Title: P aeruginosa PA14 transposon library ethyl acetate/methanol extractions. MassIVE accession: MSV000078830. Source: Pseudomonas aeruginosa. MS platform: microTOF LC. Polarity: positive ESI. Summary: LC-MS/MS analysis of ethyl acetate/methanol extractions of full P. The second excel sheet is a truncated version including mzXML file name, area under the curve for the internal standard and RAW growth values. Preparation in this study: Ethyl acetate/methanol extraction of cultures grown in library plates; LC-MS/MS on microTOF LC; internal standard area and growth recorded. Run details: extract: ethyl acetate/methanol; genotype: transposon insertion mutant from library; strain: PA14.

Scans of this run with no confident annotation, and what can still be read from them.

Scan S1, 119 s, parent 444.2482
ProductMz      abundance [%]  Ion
245.128        29
244.130        100
233.064        14
232.094        8
231.097        12             C9H15N2O5+
227.104        25
173.127        19
147.076        80             C5H11N2O3+
130.050        14             C5H8NO3+
70.066         8              C4H8N+
Assignment: C19H34N5O7+; most likely C19H33N5O7 as [M+H]+. No structure assigned. This scan alone may not settle the call.
Chance of each structure for C19H33N5O7 [M+H]+: 7% CC(C)C(NC(=O)C(N)C(C)O)C(=O)N1CCCC1C(=O)NC(CCC(N)=O)C(=O)O (in silico) | 5% CCC(C)C(NC(=O)C(N)CO)C(=O)N1CCCC1C(=O)NC(CCC(N)=O)C(=O)O (in silico) | 88% something else

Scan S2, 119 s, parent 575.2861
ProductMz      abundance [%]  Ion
429.218        28
428.215        100
332.170        17
331.160        38
245.130        43
234.117        25
226.118        35             C10H16N3O3+
217.130        70             C8H17N4O3+
198.125        27             C9H16N3O2+
120.082        35             C8H10N+
Assignment: Likely NC(=O)CCC(NC(=O)C1CCCN1C(=O)C1CCCN1C(=O)C(N)Cc1ccccc1)C(=O)NC(CO)C(=O)O or a close isomer (C27H38N6O8, [M+H]+). Likely class: Polypeptides. This scan alone may not settle the call.
Chance of each structure for C27H38N6O8 [M+H]+: 71% NC(=O)CCC(NC(=O)C1CCCN1C(=O)C1CCCN1C(=O)C(N)Cc1ccccc1)C(=O)NC(CO)C(=O)O | 29% something else

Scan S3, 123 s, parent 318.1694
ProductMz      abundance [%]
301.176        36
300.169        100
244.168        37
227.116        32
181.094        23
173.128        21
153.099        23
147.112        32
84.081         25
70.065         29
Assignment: Tentative composition C18H24NO4+. This scan alone may not settle the call. Some main peaks are unassigned, so the spectrum may be mixed.

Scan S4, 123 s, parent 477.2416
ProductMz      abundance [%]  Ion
250.090        10
249.091        23
230.153        29
229.151        100            C10H21N4S+
214.053        41             C9H12NO3S+
168.061        21             C3H10N3O5+
157.097        32             C7H13N2O2+
151.063        47
150.049        16
144.080        10             C10H10N+
Assignment: C20H37N4O7S+; most likely C20H36N4O7S as [M+H]+. No structure assigned. This scan alone may not settle the call.
Chance of each structure for C20H36N4O7S [M+H]+: 7% CCC(C)C(NC(=O)C1CCCN1C(=O)C(CCS(C)=O)NC(=O)C(N)C(C)O)C(=O)O (in silico) | 3% CC(C)CC(NC(=O)C1CCCN1C(=O)C(CCS(C)=O)NC(=O)C(N)C(C)O)C(=O)O (in silico) | 90% something else

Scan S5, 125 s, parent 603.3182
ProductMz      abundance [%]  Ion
603.312        5              C29H43N6O8+ (precursor)
407.190        10
360.189        5
261.120        5              C9H17N4O5+
245.131        19
244.127        100
227.102        7
197.126        19
169.134        12             C9H17N2O+
147.077        14             C5H11N2O3+
Assignment: Likely CC(C)C(N)C(=O)N1CCCC1C(=O)NC(Cc1ccc(O)cc1)C(=O)N1CCCC1C(=O)NC(CCC(N)=O)C(=O)O or a close isomer (C29H42N6O8, [M+H]+). Likely class: Polypeptides. This scan alone may not settle the call.
Chance of each structure for C29H42N6O8 [M+H]+: 73% CC(C)C(N)C(=O)N1CCCC1C(=O)NC(Cc1ccc(O)cc1)C(=O)N1CCCC1C(=O)NC(CCC(N)=O)C(=O)O | 27% something else

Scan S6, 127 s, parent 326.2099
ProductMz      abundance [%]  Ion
276.166        32
229.155        85             C11H21N2O3+
213.124        57             C10H17N2O3+
211.141        34
208.108        37             C10H14N3O2+
191.076        27
183.149        100            C10H19N2O+
181.096        28             C9H13N2O2+
116.069        40             C5H10NO2+
70.065         93             C4H8N+
Assignment: Tentative composition C16H28N3O4+. This scan alone may not settle the call.
Chance of each structure for C16H27N3O4 [M+H]+: 9% Ile-Pro-Pro, CCC(C)C(N)C(=O)N1CCCC1C(=O)N1CCCC1C(=O)O | 6% Pro-Ile-Pro, CCC(C)C(NC(=O)C1CCCN1)C(=O)N1CCCC1C(=O)O | 6% Pro-Leu-Pro, CC(C)CC(NC(=O)C1CCCN1)C(=O)N1CCCC1C(=O)O | 3% Pro-Pro-Ile, CCC(C)C(NC(=O)C1CCCN1C(=O)C1CCCN1)C(=O)O | 76% something else

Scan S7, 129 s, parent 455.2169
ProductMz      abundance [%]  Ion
310.128        6
231.097        7              C9H15N2O5+
216.138        8              C14H18NO+
215.139        100            C10H19N2O3+
213.087        16             C9H13N2O4+
211.143        8              C11H19N2O2+
167.077        10
102.055        12             C4H8NO2+
84.044         6              C4H6NO+
70.063         15
Assignment: C20H31N4O8+; most likely C20H30N4O8 as [M+H]+. No structure assigned. Likely class: Polypeptides. This scan alone may not settle the call.
Chance of each structure for C20H30N4O8 [M+H]+: 20% CC(C)C(NC(=O)C1CCCN1C(=O)C(CCC(=O)O)NC(=O)C1CCC(=O)N1)C(=O)O (in silico) | 80% something else

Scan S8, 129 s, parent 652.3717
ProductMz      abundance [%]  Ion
634.360        14             C30H48N7O8+
340.202        8
339.202        22
322.181        12
315.176        19
314.172        100
276.168        15
226.119        16             C10H16N3O3+
217.118        29
208.110        21
Assignment: C30H50N7O9+; most likely C30H49N7O9 as [M+H]+. No structure assigned. Likely class: Polypeptides.
Chance of each structure for C30H49N7O9 [M+H]+: 13% CC(C)CC(NC(=O)C1CCCN1C(=O)C(N)CCC(N)=O)C(=O)N1CCCC1C(=O)N1CCCC1C(=O)NC(C(=O)O)C(C)O (in silico) | 87% something else

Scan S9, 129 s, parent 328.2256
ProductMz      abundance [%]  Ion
322.169        7
230.159        11
229.153        100            C11H21N2O3+
215.135        14
213.121        10             C10H17N2O3+
208.102        19
185.163        7              C10H21N2O+
86.093         8
72.081         7              C4H10N+
70.066         25             C4H8N+
Assignment: C16H30N3O4+; most likely C16H29N3O4 as [M+H]+. No structure assigned.
Chance of each structure for C16H29N3O4 [M+H]+: 14% Diprotin B, CC(C)CC(NC(=O)C1CCCN1C(=O)C(N)C(C)C)C(=O)O | 10% CCC(C)C(NC(=O)C1CCCN1C(=O)C(N)C(C)C)C(=O)O | 76% something else

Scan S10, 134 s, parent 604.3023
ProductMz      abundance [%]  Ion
489.233        54             C24H33N4O7+
441.223        28
360.192        37
326.171        85
261.120        100            C9H17N4O5+
233.129        76             C13H17N2O2+
227.100        69             C5H15N4O6+
197.128        36             C10H17N2O2+
169.138        36
136.074        25
Assignment: Tentatively beta-casochemotide-1, CC(C)C(NC(=O)C1CCCN1C(=O)C(N)Cc1ccc(O)cc1)C(=O)NC(CCC(=O)O)C(=O)N1CCCC1C(=O)O or a related isomer (C29H41N5O9, [M+H]+). Likely class: Polypeptides. This scan alone may not settle the call.
Chance of each structure for C29H41N5O9 [M+H]+: 62% beta-casochemotide-1, CC(C)C(NC(=O)C1CCCN1C(=O)C(N)Cc1ccc(O)cc1)C(=O)NC(CCC(=O)O)C(=O)N1CCCC1C(=O)O | 38% something else

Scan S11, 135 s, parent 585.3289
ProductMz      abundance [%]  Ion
472.244        31
358.161        27
357.182        38
355.161        64
344.181        58
229.123        35
227.110        21
226.119        100            C10H16N3O3+
211.139        30             C6H19N4O4+
115.087        20             C5H11N2O+
Assignment: C26H45N6O9+; most likely C26H44N6O9 as [M+H]+. No structure assigned. This scan alone may not settle the call.
Chance of each structure for C26H44N6O9 [M+H]+: 6% CCC(C)C(N)C(=O)N1CCCC1C(=O)NC(CCC(N)=O)C(=O)NC(CCC(=O)O)C(=O)NC(C(=O)O)C(C)C (in silico) | 4% CC(C)CC(N)C(=O)N1CCCC1C(=O)NC(CCC(N)=O)C(=O)NC(CCC(=O)O)C(=O)NC(C(=O)O)C(C)C (in silico) | 90% something else

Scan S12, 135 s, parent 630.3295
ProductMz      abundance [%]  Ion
391.201        9
387.196        10
369.191        13
329.178        7
245.133        9
244.129        100
241.140        9
240.130        6              C6H18N5O5+
147.076        18             C5H11N2O3+
129.099        6
Assignment: C30H44N7O8+; most likely C30H43N7O8 as [M+H]+. No structure assigned. Likely class: Polypeptides. This scan alone may not settle the call.
Chance of each structure for C30H43N7O8 [M+H]+: 18% NCCCCC(NC(=O)C1CCC(=O)N1)C(=O)NC(Cc1ccccc1)C(=O)N1CCCC1C(=O)NC(CCC(N)=O)C(=O)O (in silico) | 82% something else

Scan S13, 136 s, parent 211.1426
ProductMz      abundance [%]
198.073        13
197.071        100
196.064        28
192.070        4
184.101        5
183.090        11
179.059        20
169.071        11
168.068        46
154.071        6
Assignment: Tentative composition C11H19N2O2+. This scan alone may not settle the call. Some main peaks are unassigned, so the spectrum may be mixed.

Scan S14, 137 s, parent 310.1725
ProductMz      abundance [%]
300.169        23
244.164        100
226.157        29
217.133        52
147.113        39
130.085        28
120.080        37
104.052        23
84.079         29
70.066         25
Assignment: Tentative composition C19H21FN3+. This scan alone may not settle the call.

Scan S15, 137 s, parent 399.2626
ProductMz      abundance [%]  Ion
245.131        4
244.163        4              C11H22N3O3+
231.152        5
230.158        16
229.152        100            C11H21N2O3+
217.131        6
144.122        5
143.122        6
72.083         4
70.065         18             C4H8N+
Assignment: Tentative composition C19H35N4O5+.
Chance of each structure for C19H34N4O5 [M+H]+: 19% CCC(C)C(NC(=O)C1CCCN1C(=O)C(NC(=O)C(C)N)C(C)C)C(=O)O | 81% something else

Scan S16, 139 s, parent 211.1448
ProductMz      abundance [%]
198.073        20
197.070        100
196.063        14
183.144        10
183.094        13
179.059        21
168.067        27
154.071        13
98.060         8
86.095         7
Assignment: Composition C11H19N2O2+; not identified further. This scan alone may not settle the call. Some main peaks are unassigned, so the spectrum may be mixed.

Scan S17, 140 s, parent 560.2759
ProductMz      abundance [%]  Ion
489.235        2
392.174        5
316.165        7
246.118        11
245.114        100
217.131        6
199.115        3
169.096        22
141.101        12
120.080        4              C8H10N+
Assignment: Likely CC(N)C(=O)N1CCCC1C(=O)NC(Cc1ccccc1)C(=O)N1CCCC1C(=O)NC(CCC(=O)O)C(=O)O or a close isomer (C27H37N5O8, [M+H]+). Likely class: Polypeptides.
Chance of each structure for C27H37N5O8 [M+H]+: 77% CC(N)C(=O)N1CCCC1C(=O)NC(Cc1ccccc1)C(=O)N1CCCC1C(=O)NC(CCC(=O)O)C(=O)O | 23% something else

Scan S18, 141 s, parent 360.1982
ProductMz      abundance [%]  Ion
263.139        12             C14H19N2O3+
230.155        9
229.155        100            C11H21N2O3+
216.106        7              C10H18NO2S+
201.112        8              C10H17O4+
184.092        6
181.091        7              C7H17O3S+
120.083        9              C5H14NS+
113.105        6              C6H13N2+
70.065         12             C4H8N+
Assignment: Tentative composition C16H30N3O4S+. This scan alone may not settle the call.
Chance of each structure for C16H29N3O4S [M+H]+: 25% Met-Pro-Ile, CCC(C)C(NC(=O)C1CCCN1C(=O)C(N)CCSC)C(=O)O | 6% Met-Pro-Leu, CSCCC(N)C(=O)N1CCCC1C(=O)NC(CC(C)C)C(=O)O | 69% something else

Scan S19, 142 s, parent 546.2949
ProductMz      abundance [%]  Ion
376.184        18
279.132        20
263.126        5
262.132        24
261.123        67             C14H17N2O3+
234.137        14             C11H16N5O+
233.127        100            C13H17N2O2+
136.073        15             C3H10N3O3+
116.071        21             C5H10NO2+
70.063         7
Assignment: Tentative composition C27H40N5O7+.
Chance of each structure for C27H39N5O7 [M+H]+: 21% CC(N)C(=O)NC(C(=O)N1CCCC1C(=O)NC(Cc1ccc(O)cc1)C(=O)N1CCCC1C(=O)O)C(C)C | 3% CC(NC(=O)C(NC(=O)C(Cc1ccc(O)cc1)NC(=O)C1CCCN1)C(C)C)C(=O)N1CCCC1C(=O)O (in silico) | 76% something else

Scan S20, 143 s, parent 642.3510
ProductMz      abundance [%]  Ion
473.241        9
472.239        60
455.212        13
375.185        16
355.158        34
312.159        12
258.109        12
226.117        100
198.124        22             C9H16N3O2+
115.087        13             C5H11N2O+
Assignment: C28H48N7O10+; most likely C28H47N7O10 as [M+H]+. No structure assigned. This scan alone may not settle the call.

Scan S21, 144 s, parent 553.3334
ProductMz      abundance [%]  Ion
325.182        22             C10H25N6O6+
245.109        25
230.120        49             C14H16NO2+
229.153        100            C11H21N2O3+
213.115        14
212.102        30             C9H14N3O3+
197.130        14             C10H17N2O2+
187.079        11
183.149        17             C10H19N2O+
136.074        14
Assignment: C26H45N6O7+; most likely C26H44N6O7 as [M+H]+. No structure assigned. This scan alone may not settle the call.
Chance of each structure for C26H44N6O7 [M+H]+: 27% CC(C)CC(N)C(=O)N1CCCC1C(=O)NC(C(=O)N1CCCC1C(=O)NC(CCC(N)=O)C(=O)O)C(C)C | 6% CCC(C)C(N)C(=O)N1CCCC1C(=O)NC(C(=O)N1CCCC1C(=O)NC(CCC(N)=O)C(=O)O)C(C)C (in silico) | 67% something else

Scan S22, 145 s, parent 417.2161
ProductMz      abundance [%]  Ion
274.145        6              C16H20NO3+
263.137        13
217.135        8              C13H17N2O+
211.145        9              C11H19N2O2+
155.081        100            C7H11N2O2+
128.088        5
127.085        39             C6H11N2O+
120.083        8
116.075        6
70.065         9              C4H8N+
Assignment: C21H29N4O5+; most likely C21H28N4O5 as [M+H]+. No structure assigned. Likely class: Polypeptides. This scan alone may not settle the call.
Chance of each structure for C21H28N4O5 [M+H]+: 12% NCC(=O)N1CCCC1C(=O)NC(Cc1ccccc1)C(=O)N1CCCC1C(=O)O (in silico) | 88% something else

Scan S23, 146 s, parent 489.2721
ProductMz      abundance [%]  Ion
279.135        27
263.141        52
261.126        36
234.128        12             C17H16N+
233.128        100            C13H17N2O2+
229.149        12
211.143        45             C11H19N2O2+
183.149        43             C10H19N2O+
136.075        36             C8H10NO+
116.075        12
Assignment: C25H37N4O6+; most likely C25H36N4O6 as [M+H]+. No structure assigned. This scan alone may not settle the call.
Chance of each structure for C25H36N4O6 [M+H]+: 24% CC(C)CC(N)C(=O)N1CCCC1C(=O)NC(Cc1ccc(O)cc1)C(=O)N1CCCC1C(=O)O | 4% CCC(C)C(N)C(=O)N1CCCC1C(=O)NC(Cc1ccc(O)cc1)C(=O)N1CCCC1C(=O)O (in silico) | 72% something else

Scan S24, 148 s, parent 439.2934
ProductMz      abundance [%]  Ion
327.203        23
326.207        100            C16H28N3O4+
230.151        14
229.155        96             C11H21N2O3+
213.117        10
211.142        51
183.149        74             C10H19N2O+
116.072        9              C5H10NO2+
86.096         24             C5H12N+
70.067         14             C4H8N+
Assignment: C22H39N4O5+; most likely C22H38N4O5 as [M+H]+. No structure assigned. Likely class: Polypeptides. This scan alone may not settle the call.
Chance of each structure for C22H38N4O5 [M+H]+: 6% CCC(C)C(N)C(=O)N1CCCC1C(=O)NC(CC(C)C)C(=O)N1CCCC1C(=O)O (in silico) | 5% CC(C)CC(N)C(=O)N1CCCC1C(=O)NC(CC(C)C)C(=O)N1CCCC1C(=O)O (in silico) | 3% CCC(C)C(NC(=O)C1CCCN1C(=O)C(N)CC(C)C)C(=O)N1CCCC1C(=O)O (in silico) | 86% something else

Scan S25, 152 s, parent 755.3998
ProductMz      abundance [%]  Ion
441.252        18
440.249        69
423.220        9
343.201        16
327.161        10
309.147        9
229.154        100
212.101        80
184.108        19             C8H14N3O2+
167.081        14             C8H11N2O2+
Assignment: C33H55N8O12+; most likely C33H54N8O12 as [M+H]+. No structure assigned.

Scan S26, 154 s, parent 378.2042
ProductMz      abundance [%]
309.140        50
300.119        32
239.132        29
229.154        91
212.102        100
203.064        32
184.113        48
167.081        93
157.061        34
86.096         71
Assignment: Probably not a sample metabolite as such: magnesium adduct ion, MgC18H30N2O5+.

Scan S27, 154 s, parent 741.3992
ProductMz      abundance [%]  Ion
741.392        67             C36H53N8O9+ (precursor)
512.284        61
484.286        40
365.214        39
337.224        32
302.145        27
245.128        25
230.114        100
217.135        31             C13H17N2O+
155.080        31
Assignment: C36H53N8O9+; most likely C36H52N8O9 as [M+H]+. No structure assigned. This scan alone may not settle the call.
Chance of each structure for C36H52N8O9 [M+H]+: 45% CCC(C)C(NC(=O)C1CCCN1C(=O)CNC(=O)C1CCCN1C(=O)C(N)Cc1ccccc1)C(=O)N1CCCC1C(=O)NC(CC(N)=O)C(=O)O | 55% something else

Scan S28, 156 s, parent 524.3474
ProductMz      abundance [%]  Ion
312.183        19             C16H26NO5+
311.229        7              C12H31N4O5+
310.215        15             C16H28N3O3+
215.136        15
213.155        30
211.149        15             C16H19+
197.128        53             C10H17N2O2+
185.163        22
169.135        100            C9H17N2O+
70.066         12             C4H8N+
Assignment: Tentatively CC(C)CC(NC(=O)C(N)C(C)C)C(=O)N1CCCC1C(=O)NC(C(=O)N1CCCC1C(=O)O)C(C)C or a related isomer (C26H45N5O6, [M+H]+). Likely class: Polypeptides. This scan alone may not settle the call.
Chance of each structure for C26H45N5O6 [M+H]+: 52% CC(C)CC(NC(=O)C(N)C(C)C)C(=O)N1CCCC1C(=O)NC(C(=O)N1CCCC1C(=O)O)C(C)C | 3% CCC(C)C(NC(=O)C(N)C(C)C)C(=O)N1CCCC1C(=O)NC(C(=O)N1CCCC1C(=O)O)C(C)C (in silico) | 45% something else

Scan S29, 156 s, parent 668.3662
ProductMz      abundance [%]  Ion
440.253        23
439.293        10
414.084        10
309.158        16
244.131        18
230.154        22
229.153        100            C11H21N2O3+
212.105        35
169.103        17
168.110        10
Assignment: C30H50N7O10+; most likely C30H49N7O10 as [M+H]+. No structure assigned. This scan alone may not settle the call.

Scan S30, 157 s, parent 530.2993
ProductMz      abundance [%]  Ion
383.229        29
303.157        14
286.179        24
284.135        12             C11H18N5O4+
230.158        15
229.154        100            C11H21N2O3+
217.130        24             C8H17N4O3+
211.136        12
155.080        18
127.086        34             C6H11N2O+
Assignment: Tentatively CCC(C)C(NC(=O)C1CCCN1C(=O)C(Cc1ccccc1)NC(=O)C1CCCN1C(=O)CN)C(=O)O or a related isomer (C27H39N5O6, [M+H]+). Likely class: Polypeptides. This scan alone may not settle the call.
Chance of each structure for C27H39N5O6 [M+H]+: 21% CCC(C)C(NC(=O)C1CCCN1C(=O)C(Cc1ccccc1)NC(=O)C1CCCN1C(=O)CN)C(=O)O | 9% CC(C)CC(NC(=O)C1CCCN1C(=O)C(Cc1ccccc1)NC(=O)C1CCCN1C(=O)CN)C(=O)O | 70% something else

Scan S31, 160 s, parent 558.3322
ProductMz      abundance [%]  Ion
362.197        3
361.195        21
360.192        94
264.141        14
263.140        100            C14H19N2O3+
199.143        4              C10H19N2O2+
171.150        6              C9H19N2O+
166.084        3
126.053        3
70.067         3
Assignment: Likely CC(C)C(N)C(=O)NC(C(=O)N1CCCC1C(=O)N1CCCC1C(=O)NC(Cc1ccccc1)C(=O)O)C(C)C or a close isomer (C29H43N5O6, [M+H]+). Likely class: Polypeptides.
Chance of each structure for C29H43N5O6 [M+H]+: 79% CC(C)C(N)C(=O)NC(C(=O)N1CCCC1C(=O)N1CCCC1C(=O)NC(Cc1ccccc1)C(=O)O)C(C)C | 21% something else

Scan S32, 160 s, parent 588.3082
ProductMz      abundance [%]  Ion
378.162        19
345.178        13
344.182        100
334.160        13             C13H24N3O7+
324.157        16
281.112        15
229.127        23
227.100        84             C5H15N4O6+
217.127        26             C8H17N4O3+
213.080        15
Assignment: C29H42N5O8+; most likely C29H41N5O8 as [M+H]+. No structure assigned. This scan alone may not settle the call.

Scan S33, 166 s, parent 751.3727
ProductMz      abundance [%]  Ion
489.230        100
392.195        20
360.179        41
326.171        51
263.135        58             C9H19N4O5+
261.122        38
233.122        25             C8H17N4O4+
197.123        25             C5H17N4O4+
169.135        30             C9H17N2O+
166.086        22             C9H12NO2+
Assignment: Tentatively CC(C)C(NC(=O)C1CCCN1C(=O)C(N)Cc1ccc(O)cc1)C(=O)NC(CCC(=O)O)C(=O)N1CCCC1C(=O)NC(Cc1ccccc1)C(=O)O or a related isomer (C38H50N6O10, [M+H]+). This scan alone may not settle the call.
Chance of each structure for C38H50N6O10 [M+H]+: 64% CC(C)C(NC(=O)C1CCCN1C(=O)C(N)Cc1ccc(O)cc1)C(=O)NC(CCC(=O)O)C(=O)N1CCCC1C(=O)NC(Cc1ccccc1)C(=O)O | 36% something else

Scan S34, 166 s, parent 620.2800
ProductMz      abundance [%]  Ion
360.193        39
261.088        24
246.143        14             C10H20N3O4+
245.130        45
234.092        14
233.094        27
217.134        100            C13H17N2O+
211.144        23             C11H19N2O2+
185.089        33
70.066         19             C4H8N+
Assignment: C29H42N5O8S+; most likely C29H41N5O8S as [M+H]+. No structure assigned. This scan alone may not settle the call.
Chance of each structure for C29H41N5O8S [M+H]+: 16% CSCCC(NC(=O)C(N)CCC(=O)O)C(=O)N1CCCC1C(=O)NC(Cc1ccccc1)C(=O)N1CCCC1C(=O)O (in silico) | 84% something else
